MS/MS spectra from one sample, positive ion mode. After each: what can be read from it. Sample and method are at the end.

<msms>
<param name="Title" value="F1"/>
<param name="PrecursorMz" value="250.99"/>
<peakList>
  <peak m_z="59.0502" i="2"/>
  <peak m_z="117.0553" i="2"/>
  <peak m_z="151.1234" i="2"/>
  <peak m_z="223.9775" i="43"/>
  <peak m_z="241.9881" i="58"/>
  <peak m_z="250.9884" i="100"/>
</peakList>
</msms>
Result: Reads as inorganic or metal-containing ion. RT 1.8 min.

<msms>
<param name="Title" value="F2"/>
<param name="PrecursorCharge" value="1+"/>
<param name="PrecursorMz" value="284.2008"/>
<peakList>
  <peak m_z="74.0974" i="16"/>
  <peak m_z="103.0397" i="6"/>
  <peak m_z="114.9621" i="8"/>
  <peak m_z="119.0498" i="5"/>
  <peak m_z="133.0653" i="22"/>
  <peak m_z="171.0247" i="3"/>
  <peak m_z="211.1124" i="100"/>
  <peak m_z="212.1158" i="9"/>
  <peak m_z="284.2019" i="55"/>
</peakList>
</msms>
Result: Small ions: 74.0974 C4H12N+. Formula: undetermined. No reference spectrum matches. RT 1.8 min.

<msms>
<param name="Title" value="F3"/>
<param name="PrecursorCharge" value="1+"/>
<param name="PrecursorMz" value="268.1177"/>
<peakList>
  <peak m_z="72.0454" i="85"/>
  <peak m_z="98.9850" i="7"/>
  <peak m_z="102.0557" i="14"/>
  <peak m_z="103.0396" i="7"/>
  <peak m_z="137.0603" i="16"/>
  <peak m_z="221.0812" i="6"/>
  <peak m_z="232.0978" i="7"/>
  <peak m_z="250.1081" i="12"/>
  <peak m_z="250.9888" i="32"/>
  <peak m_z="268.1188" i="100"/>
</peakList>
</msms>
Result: Small ions: 103.0396 C4H7O3+, 102.0557 C4H8NO2+, 72.0454 C3H6NO+. Formula: undetermined. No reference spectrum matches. RT 1.8 min.

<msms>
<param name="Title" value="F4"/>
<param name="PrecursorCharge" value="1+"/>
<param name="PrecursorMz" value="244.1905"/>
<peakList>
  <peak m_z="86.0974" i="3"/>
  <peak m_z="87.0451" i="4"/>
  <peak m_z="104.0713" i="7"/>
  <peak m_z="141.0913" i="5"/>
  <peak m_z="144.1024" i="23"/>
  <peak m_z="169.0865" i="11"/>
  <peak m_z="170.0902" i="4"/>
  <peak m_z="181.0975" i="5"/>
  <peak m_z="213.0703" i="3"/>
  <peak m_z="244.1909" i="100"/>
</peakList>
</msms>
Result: Small ions: 104.0713 C4H10NO2+, 87.0451 C4H7O2+, 86.0974 C5H12N+. Formula: undetermined. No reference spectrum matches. RT 1.9 min.

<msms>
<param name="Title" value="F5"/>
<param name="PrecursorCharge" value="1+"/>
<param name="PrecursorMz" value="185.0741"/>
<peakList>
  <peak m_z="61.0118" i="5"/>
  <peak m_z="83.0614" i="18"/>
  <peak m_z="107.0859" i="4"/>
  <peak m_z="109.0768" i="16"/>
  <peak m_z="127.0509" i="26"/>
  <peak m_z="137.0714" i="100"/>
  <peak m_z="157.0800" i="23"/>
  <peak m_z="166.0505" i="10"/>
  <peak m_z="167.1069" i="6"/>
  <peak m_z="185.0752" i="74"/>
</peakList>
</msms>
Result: Small ions: 109.0768 C6H9N2+, 83.0614 C4H7N2+. Formula: undetermined. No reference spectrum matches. RT 1.9 min.

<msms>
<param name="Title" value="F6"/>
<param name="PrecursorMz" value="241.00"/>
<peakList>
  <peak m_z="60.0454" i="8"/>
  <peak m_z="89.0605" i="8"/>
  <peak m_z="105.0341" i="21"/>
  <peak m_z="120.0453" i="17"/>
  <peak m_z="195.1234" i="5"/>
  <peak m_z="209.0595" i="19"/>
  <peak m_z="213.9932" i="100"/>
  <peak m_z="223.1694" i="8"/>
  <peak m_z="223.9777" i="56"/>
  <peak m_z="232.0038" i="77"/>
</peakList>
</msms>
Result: Formula: undetermined. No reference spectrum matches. RT 1.9 min.

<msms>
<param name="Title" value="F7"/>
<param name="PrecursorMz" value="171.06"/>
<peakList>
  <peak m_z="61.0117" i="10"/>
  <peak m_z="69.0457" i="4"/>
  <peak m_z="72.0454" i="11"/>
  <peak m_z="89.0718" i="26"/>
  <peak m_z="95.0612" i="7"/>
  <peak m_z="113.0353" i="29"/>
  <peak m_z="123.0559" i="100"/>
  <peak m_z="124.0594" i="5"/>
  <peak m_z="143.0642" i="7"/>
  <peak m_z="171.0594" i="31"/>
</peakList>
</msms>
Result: Small ions: 123.0559 C6H7N2O+, 95.0612 C5H7N2+, 72.0454 C3H6NO+. Formula: undetermined. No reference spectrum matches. RT 1.9 min.

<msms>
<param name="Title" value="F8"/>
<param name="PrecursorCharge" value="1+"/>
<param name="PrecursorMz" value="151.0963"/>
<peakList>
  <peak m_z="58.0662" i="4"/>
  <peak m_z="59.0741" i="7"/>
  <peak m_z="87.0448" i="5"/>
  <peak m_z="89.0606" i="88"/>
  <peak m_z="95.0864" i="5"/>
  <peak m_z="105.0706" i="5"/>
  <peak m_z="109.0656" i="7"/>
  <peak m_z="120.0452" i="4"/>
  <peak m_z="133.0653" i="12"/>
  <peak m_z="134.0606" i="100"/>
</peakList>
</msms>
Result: Small ions: 89.0606 C4H9O2+. Often a marker: 89.0606 (polyethylene glycol unit); isomers are possible. Formula: undetermined. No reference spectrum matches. RT 1.9 min.

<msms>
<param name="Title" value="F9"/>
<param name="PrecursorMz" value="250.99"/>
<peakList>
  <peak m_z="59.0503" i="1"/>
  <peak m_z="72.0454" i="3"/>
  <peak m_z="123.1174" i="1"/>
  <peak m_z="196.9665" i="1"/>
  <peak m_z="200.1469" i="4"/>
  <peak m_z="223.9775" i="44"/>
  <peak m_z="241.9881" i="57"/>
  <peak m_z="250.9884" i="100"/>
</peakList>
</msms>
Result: Reads as inorganic or metal-containing ion. RT 2.0 min.

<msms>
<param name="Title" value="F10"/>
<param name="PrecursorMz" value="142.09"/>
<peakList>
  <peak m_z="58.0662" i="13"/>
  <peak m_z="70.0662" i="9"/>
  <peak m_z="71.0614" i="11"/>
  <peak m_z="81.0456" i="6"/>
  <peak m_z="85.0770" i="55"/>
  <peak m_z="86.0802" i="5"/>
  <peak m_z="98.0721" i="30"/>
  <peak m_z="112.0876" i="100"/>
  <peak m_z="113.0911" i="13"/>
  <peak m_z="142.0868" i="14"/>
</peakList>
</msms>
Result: Formula: undetermined. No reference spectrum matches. RT 2.0 min.

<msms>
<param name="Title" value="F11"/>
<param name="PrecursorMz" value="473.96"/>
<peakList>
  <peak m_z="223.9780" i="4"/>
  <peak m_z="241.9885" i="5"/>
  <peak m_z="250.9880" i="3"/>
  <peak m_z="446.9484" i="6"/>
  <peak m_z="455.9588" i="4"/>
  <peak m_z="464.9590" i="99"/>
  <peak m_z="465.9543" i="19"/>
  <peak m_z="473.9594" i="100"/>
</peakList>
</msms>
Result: Reads as inorganic or metal-containing ion. RT 2.0 min.

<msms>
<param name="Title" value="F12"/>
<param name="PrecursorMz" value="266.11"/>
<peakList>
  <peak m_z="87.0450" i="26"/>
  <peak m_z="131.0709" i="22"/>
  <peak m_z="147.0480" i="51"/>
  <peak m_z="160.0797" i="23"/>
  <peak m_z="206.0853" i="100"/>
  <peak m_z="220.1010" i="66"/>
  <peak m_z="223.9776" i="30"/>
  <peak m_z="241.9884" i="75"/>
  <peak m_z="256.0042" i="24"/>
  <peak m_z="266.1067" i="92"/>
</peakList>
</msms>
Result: Small ions: 131.0709 C6H11O3+. Formula: undetermined. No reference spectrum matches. RT 2.1 min.

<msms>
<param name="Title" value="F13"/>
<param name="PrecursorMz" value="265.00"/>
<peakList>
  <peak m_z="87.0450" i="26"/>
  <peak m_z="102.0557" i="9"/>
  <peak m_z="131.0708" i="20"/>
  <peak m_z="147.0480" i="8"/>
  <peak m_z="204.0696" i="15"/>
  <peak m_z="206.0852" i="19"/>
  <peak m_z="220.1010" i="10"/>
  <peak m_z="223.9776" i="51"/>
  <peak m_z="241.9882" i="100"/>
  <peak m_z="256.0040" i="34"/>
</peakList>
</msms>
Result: Formula: undetermined. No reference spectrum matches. RT 2.1 min.

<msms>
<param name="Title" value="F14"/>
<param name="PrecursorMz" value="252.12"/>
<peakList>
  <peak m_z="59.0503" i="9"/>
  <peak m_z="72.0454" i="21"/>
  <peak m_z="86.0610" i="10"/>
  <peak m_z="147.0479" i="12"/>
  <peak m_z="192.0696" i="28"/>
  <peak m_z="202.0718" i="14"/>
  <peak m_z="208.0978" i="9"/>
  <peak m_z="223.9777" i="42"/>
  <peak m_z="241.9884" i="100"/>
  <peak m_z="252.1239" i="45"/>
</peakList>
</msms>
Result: Small ions: 86.0610 C4H8NO+, 72.0454 C3H6NO+. Formula: undetermined. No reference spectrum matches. RT 2.1 min.

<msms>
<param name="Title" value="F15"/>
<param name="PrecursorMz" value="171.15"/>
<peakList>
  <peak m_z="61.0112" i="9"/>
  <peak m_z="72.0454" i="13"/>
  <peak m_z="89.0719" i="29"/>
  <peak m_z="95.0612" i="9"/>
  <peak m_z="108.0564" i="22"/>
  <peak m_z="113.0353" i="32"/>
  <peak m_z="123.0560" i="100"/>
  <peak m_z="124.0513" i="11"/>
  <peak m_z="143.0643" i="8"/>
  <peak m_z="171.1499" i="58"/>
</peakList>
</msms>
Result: Small ions: 89.0719 C3H9N2O+, 72.0454 C3H6NO+. Formula: undetermined. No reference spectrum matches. RT 2.1 min.

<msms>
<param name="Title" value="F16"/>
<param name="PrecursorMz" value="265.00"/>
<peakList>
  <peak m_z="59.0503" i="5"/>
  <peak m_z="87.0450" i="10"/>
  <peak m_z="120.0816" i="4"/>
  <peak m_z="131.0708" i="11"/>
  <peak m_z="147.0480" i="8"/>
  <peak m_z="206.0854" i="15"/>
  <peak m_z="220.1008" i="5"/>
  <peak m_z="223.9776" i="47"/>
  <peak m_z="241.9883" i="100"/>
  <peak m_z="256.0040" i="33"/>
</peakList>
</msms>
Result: Formula: undetermined. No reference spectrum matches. RT 2.3 min.

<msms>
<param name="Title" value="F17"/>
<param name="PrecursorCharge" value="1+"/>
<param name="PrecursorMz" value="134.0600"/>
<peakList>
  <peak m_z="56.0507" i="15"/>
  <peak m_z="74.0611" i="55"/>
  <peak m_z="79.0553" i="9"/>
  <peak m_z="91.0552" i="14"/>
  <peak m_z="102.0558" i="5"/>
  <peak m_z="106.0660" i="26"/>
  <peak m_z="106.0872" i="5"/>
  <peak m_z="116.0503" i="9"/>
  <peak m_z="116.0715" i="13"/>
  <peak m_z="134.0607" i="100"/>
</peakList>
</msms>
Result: Small ions: 116.0503 C8H6N+, 106.0660 C7H8N+, 91.0552 C7H7+, 79.0553 C6H7+. Often a marker: 91.0552 (benzyl or tropylium); isomers are possible. Formula: undetermined. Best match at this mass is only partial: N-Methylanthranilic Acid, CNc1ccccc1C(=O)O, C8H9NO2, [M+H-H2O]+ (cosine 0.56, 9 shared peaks). RT 2.3 min.

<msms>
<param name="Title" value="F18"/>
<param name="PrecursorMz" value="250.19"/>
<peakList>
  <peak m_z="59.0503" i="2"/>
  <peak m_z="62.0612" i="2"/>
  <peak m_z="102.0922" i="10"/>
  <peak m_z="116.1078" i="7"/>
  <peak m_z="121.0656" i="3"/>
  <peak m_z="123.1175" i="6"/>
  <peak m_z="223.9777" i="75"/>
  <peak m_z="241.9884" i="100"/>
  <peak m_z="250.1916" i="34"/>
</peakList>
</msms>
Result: Small ions: 123.1175 C9H15+, 116.1078 C6H14NO+, 102.0922 C5H12NO+. Formula: undetermined. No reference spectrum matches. RT 2.3 min.

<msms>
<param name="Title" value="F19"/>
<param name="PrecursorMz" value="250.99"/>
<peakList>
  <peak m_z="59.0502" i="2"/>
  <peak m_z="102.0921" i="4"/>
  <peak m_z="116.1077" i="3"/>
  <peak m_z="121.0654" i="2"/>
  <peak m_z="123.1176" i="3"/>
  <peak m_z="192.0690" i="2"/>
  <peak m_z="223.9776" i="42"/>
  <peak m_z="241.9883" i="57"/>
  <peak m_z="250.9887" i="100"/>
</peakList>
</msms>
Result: Reads as inorganic or metal-containing ion. RT 2.3 min.

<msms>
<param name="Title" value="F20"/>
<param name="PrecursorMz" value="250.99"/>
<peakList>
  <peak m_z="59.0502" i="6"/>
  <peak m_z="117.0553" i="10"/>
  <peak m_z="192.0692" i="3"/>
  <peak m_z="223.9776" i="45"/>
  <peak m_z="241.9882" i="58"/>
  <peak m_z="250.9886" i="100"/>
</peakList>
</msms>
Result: Reads as inorganic or metal-containing ion. RT 2.5 min.

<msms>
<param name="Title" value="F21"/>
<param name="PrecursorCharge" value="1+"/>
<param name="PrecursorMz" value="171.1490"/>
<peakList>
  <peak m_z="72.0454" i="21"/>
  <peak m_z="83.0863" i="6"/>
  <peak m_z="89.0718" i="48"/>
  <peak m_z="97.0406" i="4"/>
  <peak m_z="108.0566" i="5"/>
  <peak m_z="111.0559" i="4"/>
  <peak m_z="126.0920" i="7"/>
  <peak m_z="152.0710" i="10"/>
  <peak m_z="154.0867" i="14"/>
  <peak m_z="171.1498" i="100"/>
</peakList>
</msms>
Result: Small ions: 126.0920 C7H12NO+, 89.0718 C3H9N2O+, 83.0863 C6H11+, 72.0454 C3H6NO+. Formula: undetermined. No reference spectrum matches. RT 2.6 min.

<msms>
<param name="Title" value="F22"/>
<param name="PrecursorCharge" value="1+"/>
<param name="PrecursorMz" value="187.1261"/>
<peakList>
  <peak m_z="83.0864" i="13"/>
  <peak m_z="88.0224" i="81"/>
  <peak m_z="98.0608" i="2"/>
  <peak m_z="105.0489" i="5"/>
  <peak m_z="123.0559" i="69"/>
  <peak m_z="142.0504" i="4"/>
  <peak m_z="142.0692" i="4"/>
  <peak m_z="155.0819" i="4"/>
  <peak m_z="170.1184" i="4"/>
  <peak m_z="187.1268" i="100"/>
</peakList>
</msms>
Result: Small ions: 83.0864 C6H11+. Formula: undetermined. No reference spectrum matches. RT 2.6 min.

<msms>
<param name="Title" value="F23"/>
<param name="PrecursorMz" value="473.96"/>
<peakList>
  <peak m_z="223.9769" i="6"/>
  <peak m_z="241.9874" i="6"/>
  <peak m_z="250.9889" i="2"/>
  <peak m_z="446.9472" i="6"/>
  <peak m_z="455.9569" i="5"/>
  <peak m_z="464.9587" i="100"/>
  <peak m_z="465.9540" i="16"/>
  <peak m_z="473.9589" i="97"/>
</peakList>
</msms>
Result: Reads as inorganic or metal-containing ion. RT 2.6 min.

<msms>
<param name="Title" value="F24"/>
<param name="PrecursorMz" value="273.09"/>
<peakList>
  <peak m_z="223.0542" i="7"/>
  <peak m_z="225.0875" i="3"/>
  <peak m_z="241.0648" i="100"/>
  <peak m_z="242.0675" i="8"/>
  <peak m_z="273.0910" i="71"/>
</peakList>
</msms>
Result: Formula: undetermined. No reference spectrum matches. RT 2.6 min.

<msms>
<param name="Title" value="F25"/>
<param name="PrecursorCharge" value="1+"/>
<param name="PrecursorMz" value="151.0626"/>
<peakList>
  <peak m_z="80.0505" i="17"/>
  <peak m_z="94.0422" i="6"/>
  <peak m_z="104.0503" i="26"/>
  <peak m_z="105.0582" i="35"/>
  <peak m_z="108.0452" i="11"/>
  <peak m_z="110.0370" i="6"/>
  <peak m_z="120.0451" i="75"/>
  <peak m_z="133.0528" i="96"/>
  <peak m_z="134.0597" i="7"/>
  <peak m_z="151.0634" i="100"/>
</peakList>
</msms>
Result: Small ions: 108.0452 C6H6NO+, 104.0503 C7H6N+, 80.0505 C5H6N+. Formula: undetermined. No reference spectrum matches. RT 2.6 min.

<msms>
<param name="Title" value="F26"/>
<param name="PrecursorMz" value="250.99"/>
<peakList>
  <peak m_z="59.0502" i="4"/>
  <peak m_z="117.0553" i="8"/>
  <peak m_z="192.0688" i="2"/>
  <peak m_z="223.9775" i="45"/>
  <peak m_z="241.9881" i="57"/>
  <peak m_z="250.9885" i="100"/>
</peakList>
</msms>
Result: Reads as inorganic or metal-containing ion. RT 2.7 min.

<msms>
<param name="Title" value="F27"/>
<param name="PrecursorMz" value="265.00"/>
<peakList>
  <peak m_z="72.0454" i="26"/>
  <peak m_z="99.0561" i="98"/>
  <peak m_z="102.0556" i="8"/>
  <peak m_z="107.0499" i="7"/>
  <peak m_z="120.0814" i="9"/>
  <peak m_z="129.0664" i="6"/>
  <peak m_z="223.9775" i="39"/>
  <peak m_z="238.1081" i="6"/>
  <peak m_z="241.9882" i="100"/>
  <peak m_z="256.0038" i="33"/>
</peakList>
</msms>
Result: Formula: undetermined. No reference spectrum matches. RT 2.7 min.

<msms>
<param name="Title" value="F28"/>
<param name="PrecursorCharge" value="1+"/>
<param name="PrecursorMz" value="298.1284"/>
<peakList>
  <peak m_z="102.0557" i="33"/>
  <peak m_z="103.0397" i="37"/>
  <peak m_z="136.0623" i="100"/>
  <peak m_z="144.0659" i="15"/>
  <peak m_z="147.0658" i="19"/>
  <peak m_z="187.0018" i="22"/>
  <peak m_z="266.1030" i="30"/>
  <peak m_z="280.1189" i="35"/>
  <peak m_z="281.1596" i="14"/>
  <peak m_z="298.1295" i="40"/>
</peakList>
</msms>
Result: Small ions: 144.0659 C6H10NO3+, 136.0623 C5H6N5+, 103.0397 C4H7O3+, 102.0557 C4H8NO2+. Often a marker: 136.0623 (protonated adenine); isomers are possible. Formula: undetermined. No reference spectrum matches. RT 2.7 min.

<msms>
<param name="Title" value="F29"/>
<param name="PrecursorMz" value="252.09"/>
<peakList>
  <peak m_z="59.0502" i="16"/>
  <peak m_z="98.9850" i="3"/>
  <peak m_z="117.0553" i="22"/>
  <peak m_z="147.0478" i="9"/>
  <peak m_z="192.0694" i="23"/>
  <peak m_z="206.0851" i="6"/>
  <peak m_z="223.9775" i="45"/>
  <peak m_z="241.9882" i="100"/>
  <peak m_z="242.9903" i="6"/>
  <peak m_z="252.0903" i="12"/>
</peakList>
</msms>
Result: Small ions: 117.0553 C5H9O3+, 59.0502 C3H7O+. Formula: undetermined. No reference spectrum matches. RT 2.7 min.

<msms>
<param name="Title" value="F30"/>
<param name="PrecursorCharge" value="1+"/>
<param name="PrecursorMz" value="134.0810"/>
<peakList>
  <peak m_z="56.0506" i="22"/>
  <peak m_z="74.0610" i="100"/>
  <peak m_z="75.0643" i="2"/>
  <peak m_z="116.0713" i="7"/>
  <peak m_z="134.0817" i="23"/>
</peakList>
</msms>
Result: Small ions: 116.0713 C5H10NO2+, 74.0610 C3H8NO+. Formula: undetermined. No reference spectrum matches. RT 2.7 min.

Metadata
Species: Avena barbata
MS platform: Q Exactive
Preparation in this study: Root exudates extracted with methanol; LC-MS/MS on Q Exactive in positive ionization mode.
Extract: methanol
Setting: hydroponic culture
Method: positive mode, MS/MS, Q Exactive
Material: root exudate
Time: 6 weeks
Data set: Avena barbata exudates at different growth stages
Keywords: Plant exudates, LCMS, Avena
